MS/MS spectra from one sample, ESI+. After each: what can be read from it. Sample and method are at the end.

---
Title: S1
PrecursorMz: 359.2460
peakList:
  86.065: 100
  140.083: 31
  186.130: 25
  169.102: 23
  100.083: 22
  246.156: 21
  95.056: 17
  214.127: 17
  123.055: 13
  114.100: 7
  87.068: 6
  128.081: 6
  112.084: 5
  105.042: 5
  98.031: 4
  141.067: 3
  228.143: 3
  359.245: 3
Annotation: Fragments with one fitting formula: 169.102 C13H13+, 128.081 C5H10N3O+. Formula: undetermined. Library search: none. Elutes at 0.3 min.

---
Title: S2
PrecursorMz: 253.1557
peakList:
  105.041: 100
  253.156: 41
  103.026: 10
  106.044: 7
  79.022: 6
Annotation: Ranked ion formulas (unconfirmed): C13H21N2O3+, score 0.23. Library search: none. Elutes at 0.4 min.

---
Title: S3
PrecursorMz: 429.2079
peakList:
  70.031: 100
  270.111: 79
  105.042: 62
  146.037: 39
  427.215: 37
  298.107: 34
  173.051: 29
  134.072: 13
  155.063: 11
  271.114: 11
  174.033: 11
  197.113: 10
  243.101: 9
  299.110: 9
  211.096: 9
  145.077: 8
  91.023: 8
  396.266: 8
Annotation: Fragments with one fitting formula: 145.077 C9H9N2+, 134.072 C7H8N3+. Formula: undetermined. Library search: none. Elutes at 0.4 min.

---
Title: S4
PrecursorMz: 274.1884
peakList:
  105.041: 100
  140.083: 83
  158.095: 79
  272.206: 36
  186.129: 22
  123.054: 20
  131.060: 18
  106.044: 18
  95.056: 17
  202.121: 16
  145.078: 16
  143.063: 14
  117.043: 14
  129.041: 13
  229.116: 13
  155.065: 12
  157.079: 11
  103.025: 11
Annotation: Formula: undetermined. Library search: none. Elutes at 0.5 min.

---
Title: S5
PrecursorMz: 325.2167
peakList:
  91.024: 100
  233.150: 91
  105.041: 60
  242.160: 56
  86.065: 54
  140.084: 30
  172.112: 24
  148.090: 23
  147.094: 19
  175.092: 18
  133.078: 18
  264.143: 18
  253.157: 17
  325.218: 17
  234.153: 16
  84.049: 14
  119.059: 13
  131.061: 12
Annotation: Formula: undetermined. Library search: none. Elutes at 0.5 min.

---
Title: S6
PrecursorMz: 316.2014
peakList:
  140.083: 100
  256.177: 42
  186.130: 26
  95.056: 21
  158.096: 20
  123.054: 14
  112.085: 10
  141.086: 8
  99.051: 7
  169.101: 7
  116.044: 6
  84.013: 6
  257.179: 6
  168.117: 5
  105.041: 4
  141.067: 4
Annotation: Fragments with one fitting formula: 169.101 C13H13+, 158.096 C11H12N+. Formula: undetermined. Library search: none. Elutes at 0.6 min.

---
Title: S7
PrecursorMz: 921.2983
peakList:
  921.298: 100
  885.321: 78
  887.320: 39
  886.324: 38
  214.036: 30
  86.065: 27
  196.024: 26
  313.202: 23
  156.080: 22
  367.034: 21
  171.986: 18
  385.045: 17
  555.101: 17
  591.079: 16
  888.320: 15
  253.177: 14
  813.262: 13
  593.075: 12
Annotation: Precursor loses HCl to 885.321. Formula: undetermined. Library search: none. Elutes at 0.7 min.

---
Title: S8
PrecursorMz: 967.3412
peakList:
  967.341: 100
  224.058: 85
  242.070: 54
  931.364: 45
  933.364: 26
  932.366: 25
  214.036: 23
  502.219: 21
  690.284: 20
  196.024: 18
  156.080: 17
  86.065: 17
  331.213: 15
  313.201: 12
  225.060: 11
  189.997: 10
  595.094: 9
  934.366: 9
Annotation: Precursor loses HCl to 931.364. Fragments with one fitting formula: 156.080 C11H10N+. Formula: undetermined. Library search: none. Elutes at 0.8 min.

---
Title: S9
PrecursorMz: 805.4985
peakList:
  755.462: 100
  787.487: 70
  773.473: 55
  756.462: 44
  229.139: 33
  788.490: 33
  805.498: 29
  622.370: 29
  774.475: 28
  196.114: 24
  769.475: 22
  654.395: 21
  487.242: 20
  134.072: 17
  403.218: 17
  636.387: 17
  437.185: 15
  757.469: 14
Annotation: Precursor loses H2O to 787.487, 2 H2O to 769.475. Formula: undetermined. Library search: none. Elutes at 1.0 min.

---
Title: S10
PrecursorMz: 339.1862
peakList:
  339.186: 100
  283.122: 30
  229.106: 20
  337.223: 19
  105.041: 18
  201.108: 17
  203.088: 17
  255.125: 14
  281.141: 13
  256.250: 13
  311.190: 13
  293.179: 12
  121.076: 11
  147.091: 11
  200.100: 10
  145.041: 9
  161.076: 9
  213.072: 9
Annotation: Precursor loses CO to 311.190, CH2O2 to 293.179, C4H8 to 283.122. Fragments with one fitting formula: 147.091 C9H11N2+, 121.076 C7H9N2+. Formula: undetermined. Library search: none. Elutes at 1.1 min.

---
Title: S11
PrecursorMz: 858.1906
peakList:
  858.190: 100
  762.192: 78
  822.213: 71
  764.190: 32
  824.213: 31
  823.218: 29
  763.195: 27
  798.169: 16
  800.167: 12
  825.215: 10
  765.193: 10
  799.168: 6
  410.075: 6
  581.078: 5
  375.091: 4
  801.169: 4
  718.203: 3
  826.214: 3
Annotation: Precursor loses HCl to 822.213, C2H4O2 to 798.169. Formula: undetermined. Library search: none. Elutes at 1.2 min.

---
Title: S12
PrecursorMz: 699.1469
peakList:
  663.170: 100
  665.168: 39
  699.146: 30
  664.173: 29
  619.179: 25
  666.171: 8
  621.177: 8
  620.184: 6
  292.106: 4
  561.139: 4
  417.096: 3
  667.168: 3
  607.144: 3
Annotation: Precursor loses HCl to 663.170, HPO3 to 619.179. Formula: undetermined. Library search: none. Elutes at 1.2 min.

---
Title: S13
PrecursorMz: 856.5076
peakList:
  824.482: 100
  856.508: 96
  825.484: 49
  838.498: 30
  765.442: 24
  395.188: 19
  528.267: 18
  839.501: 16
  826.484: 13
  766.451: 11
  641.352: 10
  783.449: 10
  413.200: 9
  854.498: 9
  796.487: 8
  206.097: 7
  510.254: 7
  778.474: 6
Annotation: Precursor loses CH4O to 824.482, C3H9NO2 to 765.442. Formula: undetermined. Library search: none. Elutes at 1.6 min.

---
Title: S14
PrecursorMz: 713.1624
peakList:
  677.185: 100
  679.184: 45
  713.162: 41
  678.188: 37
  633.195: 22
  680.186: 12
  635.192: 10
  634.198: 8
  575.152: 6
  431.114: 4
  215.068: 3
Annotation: Precursor loses HCl to 677.185, HPO3 to 633.195. Formula: undetermined. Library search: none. Elutes at 1.7 min.

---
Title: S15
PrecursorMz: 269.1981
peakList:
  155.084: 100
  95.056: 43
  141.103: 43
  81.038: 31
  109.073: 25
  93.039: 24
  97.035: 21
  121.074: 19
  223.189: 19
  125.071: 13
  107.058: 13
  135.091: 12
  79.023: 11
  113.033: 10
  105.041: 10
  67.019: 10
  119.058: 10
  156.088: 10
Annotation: Fragments with one fitting formula: 135.091 C8H11N2+, 125.071 C6H9N2O+. Formula: undetermined. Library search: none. Elutes at 1.8 min.

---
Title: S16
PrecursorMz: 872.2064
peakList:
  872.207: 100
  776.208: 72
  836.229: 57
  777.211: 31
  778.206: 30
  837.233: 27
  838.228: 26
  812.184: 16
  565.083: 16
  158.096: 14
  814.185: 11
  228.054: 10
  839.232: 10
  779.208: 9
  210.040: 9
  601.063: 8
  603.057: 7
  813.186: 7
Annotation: Precursor loses HCl to 836.229, C2H4O2 to 812.184. Formula: undetermined. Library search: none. Elutes at 1.8 min.

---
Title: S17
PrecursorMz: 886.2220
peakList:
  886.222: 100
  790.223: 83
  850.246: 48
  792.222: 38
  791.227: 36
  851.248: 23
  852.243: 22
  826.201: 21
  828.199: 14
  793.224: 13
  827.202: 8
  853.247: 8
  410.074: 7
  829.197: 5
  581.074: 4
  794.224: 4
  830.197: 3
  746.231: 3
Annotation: Precursor loses HCl to 850.246, C2H4O2 to 826.201. Formula: undetermined. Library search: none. Elutes at 2.1 min.

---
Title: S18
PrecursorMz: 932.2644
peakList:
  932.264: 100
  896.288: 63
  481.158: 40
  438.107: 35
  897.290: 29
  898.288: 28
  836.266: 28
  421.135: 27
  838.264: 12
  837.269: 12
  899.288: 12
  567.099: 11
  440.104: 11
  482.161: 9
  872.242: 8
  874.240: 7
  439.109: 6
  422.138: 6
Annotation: Precursor loses HCl to 896.288, C2H4O2 to 872.242. Formula: undetermined. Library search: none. Elutes at 2.4 min.

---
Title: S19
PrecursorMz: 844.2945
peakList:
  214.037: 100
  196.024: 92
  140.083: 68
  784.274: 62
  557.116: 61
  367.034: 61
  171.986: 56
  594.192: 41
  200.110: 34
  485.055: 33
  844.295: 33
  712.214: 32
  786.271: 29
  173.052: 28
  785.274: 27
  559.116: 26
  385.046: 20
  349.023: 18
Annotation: Precursor loses C2H4O2 to 784.274. Formula: undetermined. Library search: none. Elutes at 2.5 min.

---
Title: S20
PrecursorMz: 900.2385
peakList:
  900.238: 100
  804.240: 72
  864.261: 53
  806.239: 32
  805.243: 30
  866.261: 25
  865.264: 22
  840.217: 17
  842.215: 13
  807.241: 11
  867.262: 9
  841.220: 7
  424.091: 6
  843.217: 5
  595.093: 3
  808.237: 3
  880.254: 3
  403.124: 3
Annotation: Precursor loses HCl to 864.261, C2H4O2 to 840.217. Formula: undetermined. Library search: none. Elutes at 2.7 min.

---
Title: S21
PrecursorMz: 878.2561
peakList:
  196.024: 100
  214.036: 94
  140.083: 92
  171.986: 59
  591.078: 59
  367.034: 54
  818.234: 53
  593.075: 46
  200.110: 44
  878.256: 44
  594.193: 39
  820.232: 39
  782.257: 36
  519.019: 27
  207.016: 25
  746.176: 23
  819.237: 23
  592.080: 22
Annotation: Precursor loses C2H4O2 to 818.234. Formula: undetermined. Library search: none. Elutes at 2.7 min.

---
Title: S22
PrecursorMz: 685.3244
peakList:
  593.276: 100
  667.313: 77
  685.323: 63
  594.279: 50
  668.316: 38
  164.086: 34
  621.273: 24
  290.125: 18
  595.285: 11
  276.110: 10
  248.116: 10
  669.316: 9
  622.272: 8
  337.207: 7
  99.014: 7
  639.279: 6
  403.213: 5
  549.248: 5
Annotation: Ion formula probably C38H45N4O8+. Elutes at 2.8 min.
Peaks:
  m/z 276.110 C14H16N2O4+•
  m/z 290.125 C15H18N2O4+•
  m/z 337.207 C13H29N4O6+
  m/z 593.276 C35H37N4O5+ (C3H8O3 lost)
  m/z 594.279 C32H40N3O8+ (C6H5N lost)
  m/z 639.279 C36H39N4O7+ (C2H6O lost)
  m/z 667.313 C38H43N4O7+ (H2O lost)
  m/z 685.323 precursor

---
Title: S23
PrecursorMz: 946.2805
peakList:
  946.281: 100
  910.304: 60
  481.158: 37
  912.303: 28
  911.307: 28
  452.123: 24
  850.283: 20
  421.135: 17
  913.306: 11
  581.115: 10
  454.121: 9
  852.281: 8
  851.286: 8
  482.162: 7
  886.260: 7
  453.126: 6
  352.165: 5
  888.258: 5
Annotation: Precursor loses HCl to 910.304, C2H4O2 to 886.260. Formula: undetermined. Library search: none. Elutes at 3.0 min.

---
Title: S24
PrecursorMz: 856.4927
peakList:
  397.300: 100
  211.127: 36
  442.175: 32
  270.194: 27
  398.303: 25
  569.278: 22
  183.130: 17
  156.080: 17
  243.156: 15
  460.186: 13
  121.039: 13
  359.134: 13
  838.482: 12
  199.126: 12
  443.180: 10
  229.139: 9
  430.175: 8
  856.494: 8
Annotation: Precursor loses H2O to 838.482. Formula: undetermined. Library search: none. Elutes at 3.0 min.

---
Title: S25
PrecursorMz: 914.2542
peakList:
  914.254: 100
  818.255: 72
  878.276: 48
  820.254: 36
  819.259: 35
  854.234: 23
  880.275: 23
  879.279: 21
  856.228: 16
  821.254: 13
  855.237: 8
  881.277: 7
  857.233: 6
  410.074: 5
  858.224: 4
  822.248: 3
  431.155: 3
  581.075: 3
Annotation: Precursor loses HCl to 878.276, C2H4O2 to 854.234. Formula: undetermined. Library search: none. Elutes at 3.1 min.

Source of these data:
Source: Lyngbya sp.
Acquired on: impact HD
Sample: material: cyanobacterial biomass; setting: Puerto Rico; extract: dichloromethane-methanol (2:1)
Project: Moorena bouillonii extracts
Keywords: Cyanobacterium, Moorena bouillonii
